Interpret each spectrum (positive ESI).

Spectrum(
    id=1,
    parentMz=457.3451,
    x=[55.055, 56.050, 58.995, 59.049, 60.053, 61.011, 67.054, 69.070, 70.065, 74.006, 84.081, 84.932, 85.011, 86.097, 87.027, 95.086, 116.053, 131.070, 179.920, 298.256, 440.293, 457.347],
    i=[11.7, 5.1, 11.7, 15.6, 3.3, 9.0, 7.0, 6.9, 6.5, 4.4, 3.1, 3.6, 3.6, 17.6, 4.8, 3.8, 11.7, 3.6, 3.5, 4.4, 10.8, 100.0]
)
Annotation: Small ions: 86.097 C5H12N+, 84.081 C5H10N+, 70.065 C4H8N+, 69.070 C5H9+, 67.054 C5H7+, 59.049 C3H7O+, 56.050 C3H6N+, 55.055 C4H7+. Often a marker: 86.097 (leucine or isoleucine immonium), 84.081 (lysine or pipecolate immonium), 70.065 (proline immonium); isomers are possible. Candidate ion formulas, none certain: C25H49N2O3S+ (score 0.12, explains 72%). Observed at 1.3 min. CE 53.

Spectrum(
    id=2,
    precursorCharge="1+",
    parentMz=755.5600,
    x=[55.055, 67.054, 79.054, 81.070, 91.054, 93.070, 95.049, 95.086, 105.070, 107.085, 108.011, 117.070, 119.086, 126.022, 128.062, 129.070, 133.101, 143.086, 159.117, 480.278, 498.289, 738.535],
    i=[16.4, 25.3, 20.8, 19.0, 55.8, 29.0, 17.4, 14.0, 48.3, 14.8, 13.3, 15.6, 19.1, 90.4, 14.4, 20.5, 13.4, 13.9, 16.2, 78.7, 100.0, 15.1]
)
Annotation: Precursor loses NH3 to 738.535. Small ions: 159.117 C12H15+, 143.086 C11H11+, 133.101 C10H13+, 129.070 C10H9+, 119.086 C9H11+, 117.070 C9H9+, 107.085 C8H11+, 105.070 C8H9+, 95.086 C7H11+, 95.049 C6H7O+, 93.070 C7H9+, 91.054 C7H7+, 81.070 C6H9+, 79.054 C6H7+, 67.054 C5H7+, 55.055 C4H7+. Often a marker: 91.054 (benzyl or tropylium); isomers are possible. Candidate ion formulas, none certain: C42H79N2O7S+ (score 0.20, explains 92%). Observed at 1.6 min. CE 53.

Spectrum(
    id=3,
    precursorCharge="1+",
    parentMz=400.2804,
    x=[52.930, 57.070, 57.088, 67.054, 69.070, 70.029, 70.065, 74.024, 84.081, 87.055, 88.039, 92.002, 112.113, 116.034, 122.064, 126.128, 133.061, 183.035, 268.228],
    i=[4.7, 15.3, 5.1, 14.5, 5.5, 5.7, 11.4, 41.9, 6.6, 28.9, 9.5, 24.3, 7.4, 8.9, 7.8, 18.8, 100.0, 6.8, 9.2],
    annotation=["", "C4H9+", "", "C5H7+", "C5H9+", "C3H4NO+", "C4H8N+", "C2H4NO2+", "C5H10N+", "C3H7N2O+", "C3H6NO2+", "", "C7H14N+", "C4H6NO3+", "", "C8H16N+", "C4H9N2O3+", "", "C16H30NO2+"]
)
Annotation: [M+H]+ of C20H37N3O5; a weak lead is CCCCCCCCCCCCCC(=O)NCC(=O)NC(CC(N)=O)C(=O)O or something close to it. Observed at 1.8 min. CE 53.

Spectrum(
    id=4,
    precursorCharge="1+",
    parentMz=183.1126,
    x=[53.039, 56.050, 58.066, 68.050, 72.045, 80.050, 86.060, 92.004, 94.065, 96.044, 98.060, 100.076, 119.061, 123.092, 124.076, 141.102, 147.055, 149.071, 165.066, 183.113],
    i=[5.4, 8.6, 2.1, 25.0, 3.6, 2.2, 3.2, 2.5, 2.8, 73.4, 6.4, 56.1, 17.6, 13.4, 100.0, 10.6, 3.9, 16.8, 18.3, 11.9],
    annotation=["C4H5+", "C3H6N+", "", "C4H6N+", "", "", "", "", "", "C5H6NO+ (loss of C4H9NO)", "C5H8NO+ (loss of C4H7NO)", "C5H10NO+ (loss of C4H5NO)", "C7H7N2+ (loss of C2H8O2)", "C7H11N2+ (loss of C2H4O2)", "C7H10NO+ (loss of C2H5NO)", "C7H13N2O+ (loss of C2H2O)", "", "C8H9N2O+ (loss of CH6O)", "", "C9H15N2O2+ precursor"]
)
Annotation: Likely formula C9H14N2O2 ([M+H]+, ion C9H15N2O2+). Observed at 2.1 min. CE 53.
Ranked candidates for C9H14N2O2 [M+H]+: CC(=O)NCCCN1CC=CC1=O (in silico) (0.14) | none of these (0.86)

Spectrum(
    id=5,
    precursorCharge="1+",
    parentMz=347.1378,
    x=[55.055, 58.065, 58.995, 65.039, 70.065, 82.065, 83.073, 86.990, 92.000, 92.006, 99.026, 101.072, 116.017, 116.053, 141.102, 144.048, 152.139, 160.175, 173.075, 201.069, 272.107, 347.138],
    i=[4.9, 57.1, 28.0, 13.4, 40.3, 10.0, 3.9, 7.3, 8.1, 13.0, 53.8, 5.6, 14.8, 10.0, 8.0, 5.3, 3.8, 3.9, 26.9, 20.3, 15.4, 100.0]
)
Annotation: Small ions: 141.102 C7H13N2O+, 82.065 C5H8N+, 70.065 C4H8N+, 65.039 C5H5+, 58.065 C3H8N+, 55.055 C4H7+. Often a marker: 70.065 (proline immonium); isomers are possible. Candidate ion formulas, none certain: C13H23N4O5S+ (score 0.08, explains 86%). Observed at 2.9 min. CE 53.

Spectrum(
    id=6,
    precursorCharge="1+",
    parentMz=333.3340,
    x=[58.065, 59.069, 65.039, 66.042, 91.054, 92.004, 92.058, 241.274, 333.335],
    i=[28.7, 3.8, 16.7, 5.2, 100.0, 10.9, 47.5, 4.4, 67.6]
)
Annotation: Likely Benzyl-dimethyl-tetradecylammonium, CCCCCCCCCCCCCC[N+](C)(C)Cc1ccccc1 or a close isomer (C23H42N, [M]+). Likely class: Benzene and substituted derivatives. The selected precursor is its M+1 isotope peak. Observed at 3.0 min. CE 53.

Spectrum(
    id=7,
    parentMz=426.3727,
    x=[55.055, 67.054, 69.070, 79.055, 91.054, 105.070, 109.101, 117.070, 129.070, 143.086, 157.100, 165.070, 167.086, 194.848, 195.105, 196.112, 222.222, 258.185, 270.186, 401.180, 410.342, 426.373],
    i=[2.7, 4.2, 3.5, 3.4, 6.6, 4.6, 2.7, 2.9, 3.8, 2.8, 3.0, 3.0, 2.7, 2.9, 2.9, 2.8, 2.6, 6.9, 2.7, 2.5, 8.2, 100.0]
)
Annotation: Candidate ion formulas, none certain: C29H48NO+ (score 0.90, explains 87%). The first would be C29H47NO as [M+H]+. If C29H48NO+: main product ions: 410.342 C28H44NO+, 270.186 C18H24NO+, 258.185 C17H24NO+, 222.222 C15H28N+, 196.112 C14H14N+, 167.086 C13H11+, 165.070 C13H9+, 143.086 C11H11+, 129.070 C10H9+, 117.070 C9H9+, 109.101 C8H13+, 105.070 C8H9+, 91.054 C7H7+, 79.055 C6H7+, 69.070 C5H9+, 67.054 C5H7+, 55.055 C4H7+. Observed at 3.7 min. CE 53.

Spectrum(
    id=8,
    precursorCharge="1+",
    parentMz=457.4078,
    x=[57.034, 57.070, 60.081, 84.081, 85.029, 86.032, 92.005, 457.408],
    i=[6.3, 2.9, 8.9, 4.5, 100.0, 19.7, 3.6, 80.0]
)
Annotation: Small ions: 85.029 C4H5O2+, 60.081 C3H10N+, 57.034 C3H5O+. Often a marker: 85.029 (the acylcarnitine marker); isomers are possible. Observed at 5.1 min. CE 53.

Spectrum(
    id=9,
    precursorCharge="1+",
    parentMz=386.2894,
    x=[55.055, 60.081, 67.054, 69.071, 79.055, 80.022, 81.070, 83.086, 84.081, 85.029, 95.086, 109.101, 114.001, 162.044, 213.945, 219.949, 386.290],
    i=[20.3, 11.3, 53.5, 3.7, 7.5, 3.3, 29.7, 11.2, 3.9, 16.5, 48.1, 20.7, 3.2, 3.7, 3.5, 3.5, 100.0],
    annotation=["C4H7+", "C3H10N+", "C5H7+", "C5H9+", "C6H7+", "", "C6H9+", "C6H11+", "C5H10N+", "C4H5O2+", "C7H11+", "C8H13+", "", "", "", "", "C21H40NO5+ precursor"]
)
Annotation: Composition C21H40NO5+; not identified further. This scan alone may not settle the call. Observed at 5.6 min. CE 53.

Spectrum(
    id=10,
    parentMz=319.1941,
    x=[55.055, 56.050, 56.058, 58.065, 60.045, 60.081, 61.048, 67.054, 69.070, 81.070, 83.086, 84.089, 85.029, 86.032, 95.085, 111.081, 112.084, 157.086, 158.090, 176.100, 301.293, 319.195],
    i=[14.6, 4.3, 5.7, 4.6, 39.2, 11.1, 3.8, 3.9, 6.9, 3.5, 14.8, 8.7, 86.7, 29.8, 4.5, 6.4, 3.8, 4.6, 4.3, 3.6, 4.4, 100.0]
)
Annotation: Tentatively the lipid CAR 8:1;O2 (C15H27NO6, [M+H]+). The selected precursor is its M+1 isotope peak. Observed at 7.3 min. CE 53.

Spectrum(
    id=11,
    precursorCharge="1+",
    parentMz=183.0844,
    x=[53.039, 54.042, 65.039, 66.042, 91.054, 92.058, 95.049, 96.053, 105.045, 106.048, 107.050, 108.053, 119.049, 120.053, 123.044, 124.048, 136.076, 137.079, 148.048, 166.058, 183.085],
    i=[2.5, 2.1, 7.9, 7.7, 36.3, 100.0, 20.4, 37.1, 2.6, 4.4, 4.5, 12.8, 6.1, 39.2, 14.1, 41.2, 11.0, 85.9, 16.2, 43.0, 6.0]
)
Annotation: Composition C9H12NO3+; not identified further. The selected precursor is its M+1 isotope peak. Observed at 9.9 min. CE 53.

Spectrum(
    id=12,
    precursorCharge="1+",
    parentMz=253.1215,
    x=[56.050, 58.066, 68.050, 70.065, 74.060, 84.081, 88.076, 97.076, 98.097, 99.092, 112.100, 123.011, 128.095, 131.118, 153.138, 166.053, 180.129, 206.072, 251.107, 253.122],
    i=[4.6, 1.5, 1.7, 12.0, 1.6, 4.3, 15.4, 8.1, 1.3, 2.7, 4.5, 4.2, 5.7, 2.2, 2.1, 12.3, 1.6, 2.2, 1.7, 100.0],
    annotation=["C3H6N+", "C3H8N+", "C4H6N+", "C4H8N+", "C3H8NO+", "C5H10N+", "C4H10NO+", "C5H9N2+", "C6H12N+", "C5H11N2+", "", "C3H7O3S+", "", "C6H15N2O+ from *N1CCN(CCO)CC1", "C9H17N2+ (loss of H4O4S)", "C5H12NO3S+ (loss of C4H9NO)", "", "", "", "C9H21N2O4S+ precursor"]
)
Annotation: [M+H]+ of C9H20N2O4S, probably HEPPS, O=S(=O)(O)CCCN1CCN(CCO)CC1. Likely class: Diazinanes. Observed at 12.3 min. CE 53.
Ranked candidates for C9H20N2O4S [M+H]+: HEPPS, O=S(=O)(O)CCCN1CCN(CCO)CC1 (0.80) | none of these (0.20)

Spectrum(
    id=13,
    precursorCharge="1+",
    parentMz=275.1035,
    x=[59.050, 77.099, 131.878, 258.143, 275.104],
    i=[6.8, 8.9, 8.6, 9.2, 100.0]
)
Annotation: Composition C9H20N2NaO4S+; not identified further. This ion alone may not settle the call. Observed at 12.3 min. CE 53.

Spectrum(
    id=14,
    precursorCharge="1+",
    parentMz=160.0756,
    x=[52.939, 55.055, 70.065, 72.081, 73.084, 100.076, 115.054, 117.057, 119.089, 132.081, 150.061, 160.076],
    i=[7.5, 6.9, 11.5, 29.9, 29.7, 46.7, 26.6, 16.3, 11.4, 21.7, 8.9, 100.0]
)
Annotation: Composition C10H10NO+; not identified further. Possibly formed in the source. Observed at 15.7 min. CE 53.

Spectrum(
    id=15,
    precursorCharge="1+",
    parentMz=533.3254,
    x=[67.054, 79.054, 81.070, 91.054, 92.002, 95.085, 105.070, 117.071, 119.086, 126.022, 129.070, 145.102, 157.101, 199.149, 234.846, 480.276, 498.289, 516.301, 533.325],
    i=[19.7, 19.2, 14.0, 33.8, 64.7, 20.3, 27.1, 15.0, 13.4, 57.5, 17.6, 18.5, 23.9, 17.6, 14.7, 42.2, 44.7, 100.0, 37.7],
    annotation=["C5H7+", "C6H7+", "C6H9+", "C7H7+", "", "C7H11+", "C8H9+", "C9H9+", "C9H11+", "C2H8NO3S+", "C10H9+", "C11H13+", "C12H13+", "C15H19+", "", "", "C26H44NO6S+ (loss of H2O + NH3)", "C26H46NO7S+ (loss of NH3)", "C26H49N2O7S+ precursor"]
)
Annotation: [M+NH4]+ of C26H45NO7S; a weak lead is Taurocholic acid, CC(CCC(=O)NCCS(=O)(=O)O)C1CCC2C3C(O)CC4CC(O)CCC4(C)C3CC(O)C12C or something close to it. Likely class: Steroids and steroid derivatives. Observed at 15.9 min. CE 53.

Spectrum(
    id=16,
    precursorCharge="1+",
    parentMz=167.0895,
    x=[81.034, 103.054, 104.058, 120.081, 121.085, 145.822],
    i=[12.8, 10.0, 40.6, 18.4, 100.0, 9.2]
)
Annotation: Composition C9H12NO2+; not identified further. The selected precursor is its M+1 isotope peak. Observed at 19.1 min. CE 53.

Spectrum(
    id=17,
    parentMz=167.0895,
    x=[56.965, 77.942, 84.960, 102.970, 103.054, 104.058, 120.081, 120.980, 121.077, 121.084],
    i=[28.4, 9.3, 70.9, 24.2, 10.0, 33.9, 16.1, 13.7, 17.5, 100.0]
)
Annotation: Composition C9H12NO2+; not identified further. The selected precursor is its M+1 isotope peak. The spectrum may be mixed. Observed at 20.6 min. CE 53.

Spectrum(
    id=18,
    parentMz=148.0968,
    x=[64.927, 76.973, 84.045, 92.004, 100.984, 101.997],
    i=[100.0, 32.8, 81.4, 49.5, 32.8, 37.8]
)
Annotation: Tentative composition C6H14NO3+. Some main peaks are unassigned, so the spectrum may be mixed. Observed at 26.3 min. CE 53.

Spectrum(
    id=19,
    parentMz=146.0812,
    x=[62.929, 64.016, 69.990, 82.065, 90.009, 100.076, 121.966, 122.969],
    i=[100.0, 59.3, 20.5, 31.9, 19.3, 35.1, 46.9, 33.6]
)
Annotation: Tentative composition C6H12NO3+. Some main peaks are unassigned, so the spectrum may be mixed. Observed at 26.3 min. CE 53.

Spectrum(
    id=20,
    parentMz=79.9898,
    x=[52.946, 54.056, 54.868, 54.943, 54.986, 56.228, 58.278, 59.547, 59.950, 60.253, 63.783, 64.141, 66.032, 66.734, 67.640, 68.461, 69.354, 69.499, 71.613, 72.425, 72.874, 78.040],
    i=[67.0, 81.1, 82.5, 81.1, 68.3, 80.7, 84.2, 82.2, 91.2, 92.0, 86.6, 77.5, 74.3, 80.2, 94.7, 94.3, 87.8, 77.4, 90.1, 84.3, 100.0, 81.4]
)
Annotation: Likely inorganic or metal-containing ion. Observed at 30.6 min. CE 53.

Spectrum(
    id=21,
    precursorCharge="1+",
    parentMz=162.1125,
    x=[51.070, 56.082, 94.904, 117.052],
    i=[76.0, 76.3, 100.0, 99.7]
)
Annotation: Tentative composition C7H16NO3+. Some main peaks are unassigned, so the spectrum may be mixed. Observed at 32.5 min. CE 53.

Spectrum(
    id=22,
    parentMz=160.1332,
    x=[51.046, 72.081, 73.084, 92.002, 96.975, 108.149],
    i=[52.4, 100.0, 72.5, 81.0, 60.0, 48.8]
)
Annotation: Tentative composition C8H18NO2+. Some main peaks are unassigned, so the spectrum may be mixed. Observed at 32.5 min. CE 53.

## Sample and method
Organism or sample type: Mus musculus
Instrument: Thermo Q Exactive Orbitrap
Dose: 3 µg per mouse
Treatment: intracerebroventricular leptin
Time: 4 h after injection
Material: duodenum intestinal content
Sample metadata: chromatography: HILIC; Merck SeQuant ZIC-HILIC (150 x 2.1 mm, 5 µm); treatment group: Leptin
Title: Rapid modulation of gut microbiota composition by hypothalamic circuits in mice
